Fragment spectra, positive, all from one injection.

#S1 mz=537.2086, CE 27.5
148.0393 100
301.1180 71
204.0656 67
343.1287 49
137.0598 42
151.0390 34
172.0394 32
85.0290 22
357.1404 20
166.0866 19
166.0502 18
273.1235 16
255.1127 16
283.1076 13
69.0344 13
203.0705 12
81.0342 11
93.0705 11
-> Fragments with one fitting formula: 151.0390 C8H7O3+, 148.0393 C8H6NO2+, 93.0705 C7H9+, 85.0290 C4H5O2+.

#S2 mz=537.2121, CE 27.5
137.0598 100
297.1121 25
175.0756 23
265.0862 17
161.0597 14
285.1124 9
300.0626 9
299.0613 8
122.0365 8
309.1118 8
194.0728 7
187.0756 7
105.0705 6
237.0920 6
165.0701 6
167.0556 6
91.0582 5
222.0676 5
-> Likely formula C30H32O9 ([M+H]+, ion C30H33O9+). Confidence 0.72.
Fragment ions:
- 297.1121: C18H17O4+
- 285.1124: C17H17O4+
- 265.0862: C17H13O3+
- 237.0920: C16H13O2+
- 187.0756: C12H11O2+
- 175.0756: C11H11O2+
- 167.0556: C5H11O6+
- 165.0701: C13H9+
- 161.0597: C10H9O2+
- 137.0598: C8H9O2+
- 105.0705: C8H9+
Structure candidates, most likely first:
- COc1cc(C2Oc3c(OC)cc(C4Oc5c(OC)cc(C=CCO)cc5C4CO)cc3C2CO)ccc1O as [M+H]+: 14%
- COc1cc(C(O)C(CO)Oc2ccc(C3Oc4c(OC)cc(C=CCO)cc4C3CO)cc2OC)ccc1O as [M+H-H2O]+: 8%
- none of these: 78%

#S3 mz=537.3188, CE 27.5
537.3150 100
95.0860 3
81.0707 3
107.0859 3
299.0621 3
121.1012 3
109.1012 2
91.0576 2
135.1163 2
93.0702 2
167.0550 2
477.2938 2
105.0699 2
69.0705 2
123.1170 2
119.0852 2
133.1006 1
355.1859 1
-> Fragments with one fitting formula: 123.1170 C9H15+, 121.1012 C9H13+, 109.1012 C8H13+, 107.0859 C8H11+, 105.0699 C8H9+, 95.0860 C7H11+, 93.0702 C7H9+, 69.0705 C5H9+.

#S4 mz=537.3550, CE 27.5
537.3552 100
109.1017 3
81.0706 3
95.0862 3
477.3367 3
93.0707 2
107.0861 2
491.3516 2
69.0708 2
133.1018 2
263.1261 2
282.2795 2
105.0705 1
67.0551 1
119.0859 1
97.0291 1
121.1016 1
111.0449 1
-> Best ion formula, uncertain: C32H50NaO5+. Confidence 0.79.
Fragment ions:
- 537.3552: C32H50NaO5+ precursor
- 491.3516: C31H48NaO3+ loss of CH2O2
- 477.3367: C32H45O3+ loss of H5NaO2
- 263.1261: C13H20NaO4+
- 133.1018: C10H13+
- 121.1016: C9H13+
- 119.0859: C9H11+
- 111.0449: C6H7O2+
- 109.1017: C8H13+
- 107.0861: C8H11+
- 105.0705: C8H9+
- 97.0291: C5H5O2+
- 95.0862: C7H11+
- 93.0707: C7H9+
- 81.0706: C6H9+
- 69.0708: C5H9+
- 67.0551: C5H7+

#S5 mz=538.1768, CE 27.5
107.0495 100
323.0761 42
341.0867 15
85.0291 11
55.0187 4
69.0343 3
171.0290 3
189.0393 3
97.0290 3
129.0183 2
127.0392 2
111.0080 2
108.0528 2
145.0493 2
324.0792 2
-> Fragments with one fitting formula: 107.0495 C7H7O+, 85.0291 C4H5O2+.

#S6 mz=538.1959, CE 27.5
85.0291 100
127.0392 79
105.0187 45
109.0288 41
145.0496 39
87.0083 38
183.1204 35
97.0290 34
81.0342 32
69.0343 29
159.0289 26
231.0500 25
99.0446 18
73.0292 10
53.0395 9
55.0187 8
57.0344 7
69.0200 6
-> Best ion formula, uncertain: C22H36NO12S+. Confidence 0.59.
Fragment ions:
- 231.0500: C9H11O7+
- 183.1204: C11H19S+
- 159.0289: C6H7O5+
- 145.0496: C6H9O4+
- 127.0392: C6H7O3+
- 109.0288: C6H5O2+
- 105.0187: C3H5O4+
- 99.0446: C5H7O2+
- 97.0290: C5H5O2+
- 87.0083: C3H3O3+
- 85.0291: C4H5O2+
- 81.0342: C5H5O+
- 73.0292: C3H5O2+
- 69.0343: C4H5O+
- 57.0344: C3H5O+
- 55.0187: C3H3O+
- 53.0395: C4H5+

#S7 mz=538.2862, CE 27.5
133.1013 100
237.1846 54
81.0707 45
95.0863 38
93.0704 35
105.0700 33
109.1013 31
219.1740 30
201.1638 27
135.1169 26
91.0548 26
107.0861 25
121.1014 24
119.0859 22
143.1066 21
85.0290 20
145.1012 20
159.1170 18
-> Likely formula C24H40O12 ([M+NH4]+, ion C24H44NO12+). Confidence 0.79.
Fragment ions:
- 237.1846: C15H25O2+
- 219.1740: C15H23O+
- 201.1638: C15H21+
- 159.1170: C12H15+
- 145.1012: C11H13+
- 143.1066: C8H15O2+
- 135.1169: C10H15+
- 133.1013: C10H13+
- 121.1014: C9H13+
- 119.0859: C9H11+
- 109.1013: C8H13+
- 107.0861: C8H11+
- 105.0700: C8H9+
- 95.0863: C7H11+
- 93.0704: C7H9+
- 91.0548: C7H7+
- 85.0290: C4H5O2+
- 81.0707: C6H9+

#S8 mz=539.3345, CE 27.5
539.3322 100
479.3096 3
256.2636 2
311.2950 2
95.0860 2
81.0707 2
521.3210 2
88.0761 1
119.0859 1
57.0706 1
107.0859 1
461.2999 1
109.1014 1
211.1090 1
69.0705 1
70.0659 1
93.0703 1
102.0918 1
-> Fragments with one fitting formula: 119.0859 C9H11+, 109.1014 C8H13+, 107.0859 C8H11+, 102.0918 C5H12NO+, 95.0860 C7H11+, 93.0703 C7H9+, 88.0761 C4H10NO+, 69.0705 C5H9+.

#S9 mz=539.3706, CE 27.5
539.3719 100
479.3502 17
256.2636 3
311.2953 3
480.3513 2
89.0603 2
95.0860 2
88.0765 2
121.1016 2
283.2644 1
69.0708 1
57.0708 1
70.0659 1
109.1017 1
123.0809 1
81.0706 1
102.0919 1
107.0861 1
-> Best ion formula, uncertain: C32H52NaO5+. Confidence 0.83.
Fragment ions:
- 539.3719: C32H52NaO5+ precursor
- 479.3502: C30H48NaO3+ loss of C2H4O2
- 311.2953: C20H39O2+
- 283.2644: C18H35O2+
- 123.0809: C8H11O+
- 121.1016: C9H13+
- 109.1017: C8H13+
- 107.0861: C8H11+
- 95.0860: C7H11+
- 81.0706: C6H9+
- 69.0708: C5H9+
- 57.0708: C4H9+

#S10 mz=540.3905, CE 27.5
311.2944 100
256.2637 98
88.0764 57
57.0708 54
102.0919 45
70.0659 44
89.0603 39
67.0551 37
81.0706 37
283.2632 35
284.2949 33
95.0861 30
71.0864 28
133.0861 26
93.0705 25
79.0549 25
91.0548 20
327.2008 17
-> Best ion formula, uncertain: C30H54NO7+. Confidence 0.63.
Fragment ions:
- 311.2944: C20H39O2+
- 284.2949: C18H38NO+
- 283.2632: C18H35O2+
- 256.2637: C16H34NO+
- 95.0861: C7H11+
- 93.0705: C7H9+
- 91.0548: C7H7+
- 81.0706: C6H9+
- 79.0549: C6H7+
- 71.0864: C5H11+
- 67.0551: C5H7+
- 57.0708: C4H9+

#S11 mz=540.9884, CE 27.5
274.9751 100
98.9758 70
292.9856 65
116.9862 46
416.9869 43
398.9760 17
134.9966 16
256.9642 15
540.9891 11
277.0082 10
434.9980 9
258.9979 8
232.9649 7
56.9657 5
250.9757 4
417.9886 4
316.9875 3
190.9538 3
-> Reads as inorganic or metal-containing ion. Confidence 0.80.

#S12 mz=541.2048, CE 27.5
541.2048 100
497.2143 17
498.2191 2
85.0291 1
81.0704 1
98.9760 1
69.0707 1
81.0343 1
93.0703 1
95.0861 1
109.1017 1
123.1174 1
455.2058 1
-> Best ion formula, uncertain: C27H34NaO10+. Confidence 0.80.
Fragment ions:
- 541.2048: C27H34NaO10+ precursor
- 497.2143: C26H34NaO8+ loss of CO2
- 85.0291: C4H5O2+
- 81.0704: C6H9+

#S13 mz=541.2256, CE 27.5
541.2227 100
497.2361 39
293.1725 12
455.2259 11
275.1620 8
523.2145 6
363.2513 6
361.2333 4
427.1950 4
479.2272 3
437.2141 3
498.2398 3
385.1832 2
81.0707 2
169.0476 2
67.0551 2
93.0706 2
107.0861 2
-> Mass differences fit CO2 to 497.2361, C3H2O3 to 455.2259. Fragments with one fitting formula: 93.0706 C7H9+.

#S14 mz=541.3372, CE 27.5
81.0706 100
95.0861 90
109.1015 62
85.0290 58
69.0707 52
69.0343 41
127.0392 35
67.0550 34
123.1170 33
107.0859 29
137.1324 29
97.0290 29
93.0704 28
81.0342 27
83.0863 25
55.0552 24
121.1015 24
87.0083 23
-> Likely formula C29H48O9 ([M+H]+, ion C29H49O9+). Confidence 0.88.
Fragment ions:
- 137.1324: C10H17+
- 127.0392: C6H7O3+
- 123.1170: C9H15+
- 121.1015: C9H13+
- 109.1015: C8H13+
- 107.0859: C8H11+
- 97.0290: C5H5O2+
- 95.0861: C7H11+
- 93.0704: C7H9+
- 87.0083: C3H3O3+
- 85.0290: C4H5O2+
- 83.0863: C6H11+
- 81.0706: C6H9+
- 81.0342: C5H5O+
- 69.0707: C5H9+
- 69.0343: C4H5O+
- 67.0550: C5H7+
- 55.0552: C4H7+

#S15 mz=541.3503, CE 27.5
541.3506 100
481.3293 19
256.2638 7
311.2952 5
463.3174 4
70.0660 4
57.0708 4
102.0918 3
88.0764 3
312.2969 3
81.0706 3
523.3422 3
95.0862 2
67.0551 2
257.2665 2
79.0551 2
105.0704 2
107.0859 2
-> Candidate ion formulas, none certain: C28H49N2O8+, score 0.19. Mass differences fit C2H4O2 to 481.3293. Fragments with one fitting formula: 107.0859 C8H11+, 105.0704 C8H9+, 102.0918 C5H12NO+, 95.0862 C7H11+, 88.0764 C4H10NO+.

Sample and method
Species named by the depositors: Platycodon grandiflorus
Acquired on: Q Exactive
Dataset: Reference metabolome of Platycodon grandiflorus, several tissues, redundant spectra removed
